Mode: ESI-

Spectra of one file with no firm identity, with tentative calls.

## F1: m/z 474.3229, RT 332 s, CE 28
strong (>30%): 428.3169 [C27H42NO3-] 429.3210
Assignment: Ion formula probably C28H44NO5-. This ion alone may not settle the call. Estimated probability 0.88.

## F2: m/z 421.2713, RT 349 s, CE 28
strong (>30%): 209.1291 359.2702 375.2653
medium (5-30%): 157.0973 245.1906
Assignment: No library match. Candidate ion formulas, none certain: C23H37N2O5- (score 0.30, explains 85%). Neutral losses: CH2O2 to 375.2653.

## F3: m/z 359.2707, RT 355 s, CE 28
strong (>30%): 209.1290 [C11H17N2O2-] 359.2704 [precursor]
medium (5-30%): 95.0492 [C6H7O-] 210.1326 221.1290 [C12H17N2O2-] 245.1909 [C17H25O-]
weak (<5%): 222.1324 243.1750 [C17H23O-]
Assignment: Ion formula probably C22H35N2O2-. Estimated probability 0.78.

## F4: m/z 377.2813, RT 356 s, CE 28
strong (>30%): 157.0974 [C7H13N2O2-] 209.1290 [C11H17N2O2-] 359.2704 [C22H35N2O2-]
medium (5-30%): 57.0337 [C3H5O-] 95.0493 [C6H7O-] 124.0758 [C7H10NO-] 210.1323 221.1290 [C12H17N2O2-] 245.1909 [C17H25O-] 360.2739
Assignment: Ion formula probably C22H37N2O3-. This ion alone may not settle the call. Estimated probability 0.53.

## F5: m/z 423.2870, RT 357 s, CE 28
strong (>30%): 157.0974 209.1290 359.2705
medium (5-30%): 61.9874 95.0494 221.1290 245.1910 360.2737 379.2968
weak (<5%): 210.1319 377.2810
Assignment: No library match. No confident formula. Neutral losses: CO2 to 379.2968, CH2O2 + H2O to 359.2705.

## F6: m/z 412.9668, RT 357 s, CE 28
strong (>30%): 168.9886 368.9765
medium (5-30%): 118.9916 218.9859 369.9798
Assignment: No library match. Candidate ion formulas, none certain: C15H10ClN2O6S2- (score 0.47, explains 91%). Neutral losses: CO2 to 368.9765.

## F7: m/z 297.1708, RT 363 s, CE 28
strong (>30%): 253.1808 [C15H25O3-] 297.1710 [precursor]
medium (5-30%): 254.1839 279.1599 [C16H23O4-]
Assignment: C16H25O5-; most likely C16H26O5 as [M-H]-. No structure assigned. Estimated probability 0.82.

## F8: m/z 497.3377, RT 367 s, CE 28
strong (>30%): 390.3014 [C24H40NO3-] 497.3388 [precursor]
medium (5-30%): 372.2905 [C24H38NO2-] 391.3051 434.2905
Assignment: Ion formula probably C30H45N2O4-. Estimated probability 0.52.

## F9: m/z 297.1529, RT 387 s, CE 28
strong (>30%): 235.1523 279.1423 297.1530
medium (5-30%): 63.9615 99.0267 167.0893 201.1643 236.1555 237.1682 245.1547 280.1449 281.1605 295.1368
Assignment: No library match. Candidate ion formulas, none certain: C16H25O3S- (score 0.70, explains 64%). Top candidate: [M-H]- of C16H26O3S. If C16H25O3S-: assigned ions: 279.1423 C16H23O2S-, 245.1547 C16H21O2-, 235.1523 C15H23S-, 201.1643 C15H21-, 167.0893 C10H15S-, 99.0267 C5H7S-. Neutral losses: H2O to 279.1423.

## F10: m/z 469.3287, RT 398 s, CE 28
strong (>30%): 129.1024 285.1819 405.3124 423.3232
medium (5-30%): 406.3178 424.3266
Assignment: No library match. No confident formula. Neutral losses: CH2O2 to 423.3232, CH2O2 + H2O to 405.3124.

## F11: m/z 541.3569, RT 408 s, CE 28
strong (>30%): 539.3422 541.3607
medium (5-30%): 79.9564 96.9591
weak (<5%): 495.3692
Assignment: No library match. Candidate ion formulas, none certain: C30H53O6S- (score 0.12, explains 49%).

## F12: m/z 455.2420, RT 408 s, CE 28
strong (>30%): 227.2013 [C14H27O2-] 455.2417 [precursor]
medium (5-30%): 152.9949 [C3H6O5P-] 228.2047
Assignment: A weak lead: LPG 14:0, C20H41O9P, [M-H]-. Estimated probability 0.90.

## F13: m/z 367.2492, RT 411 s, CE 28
strong (>30%): 265.1807 [C16H25O3-] 349.2382 [C21H33O4-]
medium (5-30%): 266.1838 350.2424
Assignment: Ion formula probably C21H35O5-. Estimated probability 0.57.

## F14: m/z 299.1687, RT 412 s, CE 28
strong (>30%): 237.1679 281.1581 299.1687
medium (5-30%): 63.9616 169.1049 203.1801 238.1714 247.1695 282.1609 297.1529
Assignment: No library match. Candidate ion formulas, none certain: C16H27O3S- (score 0.62, explains 70%). Top candidate: [M-H]- of C16H28O3S. If C16H27O3S-: assigned ions: 281.1581 C16H25O2S-, 247.1695 C16H23O2-, 237.1679 C15H25S-, 203.1801 C15H23-, 169.1049 C10H17S-. Neutral losses: H2O to 281.1581.

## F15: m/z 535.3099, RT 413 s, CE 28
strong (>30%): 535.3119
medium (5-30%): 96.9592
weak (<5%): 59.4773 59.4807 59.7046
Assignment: Ion formula probably C30H47O6S-. A better scan would help confirm this.

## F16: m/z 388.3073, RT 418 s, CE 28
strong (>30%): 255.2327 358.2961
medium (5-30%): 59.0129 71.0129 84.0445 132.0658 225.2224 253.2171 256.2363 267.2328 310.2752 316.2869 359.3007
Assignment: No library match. Candidate ion formulas, none certain: C21H42NO5- (score 0.32, explains 60%). Neutral losses: CH2O to 358.2961.

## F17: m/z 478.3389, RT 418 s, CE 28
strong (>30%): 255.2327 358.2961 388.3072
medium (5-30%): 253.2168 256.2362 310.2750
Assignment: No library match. Candidate ion formulas, none certain: C24H48NO8- (score 0.35, explains 87%).

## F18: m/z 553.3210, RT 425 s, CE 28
strong (>30%): 553.3207 [precursor]
medium (5-30%): 96.9591 [HO4S-]
weak (<5%): 61.4819
Assignment: Ion formula probably C30H49O7S-. This ion alone may not settle the call. Estimated probability 0.63.

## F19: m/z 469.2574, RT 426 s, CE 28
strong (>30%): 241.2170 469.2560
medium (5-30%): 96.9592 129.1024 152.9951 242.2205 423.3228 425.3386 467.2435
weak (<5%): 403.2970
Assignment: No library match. Candidate ion formulas, none certain: C28H37O6- (score 0.12, explains 39%).

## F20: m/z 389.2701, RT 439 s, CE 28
strong (>30%): 389.2702 [precursor]
medium (5-30%): 96.9591
weak (<5%): 59.0129 [C2H3O2-] 327.2694 [C23H35O-] 343.2642 [C23H35O2-] 345.2799 [C23H37O2-] 346.2828 353.2491 [C24H33O2-] 363.2906
Assignment: Composition C24H37O4-; not identified further. Estimated probability 0.97.

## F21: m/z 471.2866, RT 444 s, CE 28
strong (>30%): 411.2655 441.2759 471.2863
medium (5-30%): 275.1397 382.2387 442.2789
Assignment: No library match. Candidate ion formulas, none certain: C27H39N2O5- (score 0.17, explains 85%). Neutral losses: CH2O to 441.2759, C2H4O2 to 411.2655.

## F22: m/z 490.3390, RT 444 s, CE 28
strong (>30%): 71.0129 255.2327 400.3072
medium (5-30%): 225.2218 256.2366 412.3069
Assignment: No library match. No confident formula.

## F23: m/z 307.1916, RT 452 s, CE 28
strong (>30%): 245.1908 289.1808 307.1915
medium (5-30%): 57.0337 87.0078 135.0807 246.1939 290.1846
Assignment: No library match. Candidate ion formulas, none certain: C18H27O4- (score 0.79, explains 50%). Top candidate: [M-H]- of C18H28O4. If C18H27O4-: main product ions: 289.1808 C18H25O3-, 245.1908 C17H25O-, 135.0807 C9H11O-, 87.0078 C3H3O3-, 57.0337 C3H5O-. Neutral losses: H2O to 289.1808.

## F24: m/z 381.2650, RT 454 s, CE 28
strong (>30%): 331.2277 [C21H31O3-] 363.2545 [C22H35O4-] 381.2651 [precursor]
medium (5-30%): 349.2378 [C21H33O4-] 364.2559
Assignment: C22H37O5-; most likely C22H38O5 as [M-H]-. No structure assigned. Estimated probability 0.83.
Chance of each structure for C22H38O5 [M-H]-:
  15(R)-15-methyl Prostaglandin F2-alpha methyl ester, CCCCCC(C)(O)C=CC1C(O)CC(O)C1CC=CCCCC(=O)OC (0.37)
  something else (0.63)

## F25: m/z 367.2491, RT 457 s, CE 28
strong (>30%): 265.1805 [C16H25O3-] 349.2384 [C21H33O4-]
medium (5-30%): 266.1838 350.2408
Assignment: Ion formula probably C21H35O5-. Estimated probability 0.57.

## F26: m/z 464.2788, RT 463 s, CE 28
strong (>30%): 267.2329 [C17H31O2-]
medium (5-30%): 268.2364 464.2782 [precursor]
Assignment: A weak lead: LPE 17:1, C22H44NO7P, [M-H]-. Estimated probability 0.55.

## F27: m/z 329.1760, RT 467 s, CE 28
strong (>30%): 285.1859 [C19H25O2-]
medium (5-30%): 286.1892 329.1758 [precursor]
weak (<5%): 79.9386
Assignment: C20H25O4-; most likely C20H26O4 as [M-H]-. No structure assigned. Estimated probability 0.83.
Chance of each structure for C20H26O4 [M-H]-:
  Carnosol, CC(C)c1cc2c(c(O)c1O)C13CCCC(C)(C)C1CC2OC3=O (0.15)
  Jolkinolide B, CC1=C2C3OC34CCC3C(C)(C)CCCC3(C)C4C3OC23OC1=O (0.09)
  CCCc1cc(O)c2c(c1C(=O)O)OC(C)(CCC=C(C)C)C=C2 (0.06)
  15-Deoxypulic acid, C=C1CCC(C)C(C)(CCC2=CCOC2=O)CC=CC=C1C(=O)O (0.04)
  something else (0.66)

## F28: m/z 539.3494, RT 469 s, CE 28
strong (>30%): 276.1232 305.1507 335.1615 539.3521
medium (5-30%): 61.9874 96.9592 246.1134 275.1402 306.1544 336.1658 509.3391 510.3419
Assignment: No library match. Candidate ion formulas, none certain: C32H47N2O5- (score 0.11, explains 69%). Neutral losses: CH2O to 509.3391.

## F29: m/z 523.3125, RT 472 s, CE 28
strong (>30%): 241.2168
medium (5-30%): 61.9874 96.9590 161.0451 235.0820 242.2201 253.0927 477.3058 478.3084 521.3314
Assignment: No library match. Candidate ion formulas, none certain: C25H47O11- (score 0.59, explains 59%). If C25H47O11-: peaks explained: 477.3058 C24H45O9-, 253.0927 C9H17O8-, 241.2168 C15H29O2-, 235.0820 C9H15O7-, 161.0451 C6H9O5-.
